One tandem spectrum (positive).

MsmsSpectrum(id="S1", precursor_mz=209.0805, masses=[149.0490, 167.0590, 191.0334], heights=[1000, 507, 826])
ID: Reads as magnesium adduct ion (MgC5H17N2O3S+). A better scan would help confirm this. (p = 0.94). Eluted at 705 s.

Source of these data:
Species: Homo sapiens
Mass spectrometer: LTQ Velos ETD
Material: blood plasma
Method: LC-MS/MS lipidomics positive mode
Clinical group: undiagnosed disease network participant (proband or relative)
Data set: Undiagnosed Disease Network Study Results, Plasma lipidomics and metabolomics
